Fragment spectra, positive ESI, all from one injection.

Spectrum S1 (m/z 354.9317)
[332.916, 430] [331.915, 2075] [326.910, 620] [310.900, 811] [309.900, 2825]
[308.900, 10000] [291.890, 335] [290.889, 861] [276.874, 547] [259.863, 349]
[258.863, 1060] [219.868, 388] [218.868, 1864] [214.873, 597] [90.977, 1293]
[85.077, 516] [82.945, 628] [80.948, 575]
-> Likely inorganic or metal-containing ion. Confidence 0.80. tR 8.3 min.

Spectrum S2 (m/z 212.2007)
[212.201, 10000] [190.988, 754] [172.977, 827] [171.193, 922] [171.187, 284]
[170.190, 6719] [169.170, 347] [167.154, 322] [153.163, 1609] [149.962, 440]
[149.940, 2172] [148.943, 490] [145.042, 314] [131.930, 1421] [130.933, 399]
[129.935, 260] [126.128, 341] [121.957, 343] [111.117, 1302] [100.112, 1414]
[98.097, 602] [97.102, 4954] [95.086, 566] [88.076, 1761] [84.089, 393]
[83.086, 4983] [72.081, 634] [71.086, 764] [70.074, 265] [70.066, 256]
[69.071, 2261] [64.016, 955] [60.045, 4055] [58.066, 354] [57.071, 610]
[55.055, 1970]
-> Likely formula C13H25NO ([M+H]+, ion C13H26NO+). Confidence 0.85. tR 8.3 min.
Annotated peaks: m/z 212.201 C13H26NO+ (precursor); m/z 170.190 C11H24N+ (loss of C2H2O); m/z 153.163 C11H21+ (loss of C2H5NO); m/z 126.128 C8H16N+ (loss of C5H10O); m/z 111.117 C8H15+ (loss of C5H11NO); m/z 100.112 C6H14N+ (loss of C7H12O); m/z 98.097 C6H12N+ (loss of C7H14O); m/z 97.102 C7H13+ (loss of C6H13NO); m/z 95.086 C7H11+ (loss of C6H15NO); m/z 88.076 C4H10NO+ (loss of C9H16); m/z 83.086 C6H11+ (loss of C7H15NO); m/z 72.081 C4H10N+ (loss of C9H16O); m/z 71.086 C5H11+ (loss of C8H15NO); m/z 69.071 C5H9+ (loss of C8H17NO); m/z 60.045 C2H6NO+ (loss of C11H20); m/z 58.066 C3H8N+ (loss of C10H18O); m/z 57.071 C4H9+ (loss of C9H17NO); m/z 55.055 C4H7+ (loss of C9H19NO)

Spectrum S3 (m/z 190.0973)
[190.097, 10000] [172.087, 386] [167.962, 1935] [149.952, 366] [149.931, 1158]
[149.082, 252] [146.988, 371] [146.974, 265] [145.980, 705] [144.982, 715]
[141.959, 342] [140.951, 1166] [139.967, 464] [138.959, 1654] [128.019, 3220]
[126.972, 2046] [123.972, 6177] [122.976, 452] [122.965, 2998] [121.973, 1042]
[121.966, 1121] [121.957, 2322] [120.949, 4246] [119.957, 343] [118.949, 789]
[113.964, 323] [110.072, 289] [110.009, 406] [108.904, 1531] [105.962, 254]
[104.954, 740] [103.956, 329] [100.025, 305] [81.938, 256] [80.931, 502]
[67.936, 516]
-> Likely inorganic or metal-containing ion. Confidence 0.80. tR 8.3 min.

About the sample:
Sample origin: Homo sapiens
Acquired on: Q Exactive
Study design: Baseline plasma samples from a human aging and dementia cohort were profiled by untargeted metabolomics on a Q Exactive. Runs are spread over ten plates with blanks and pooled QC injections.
This injection: material: blood plasma
Project: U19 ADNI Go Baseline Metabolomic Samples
Tags: plasma
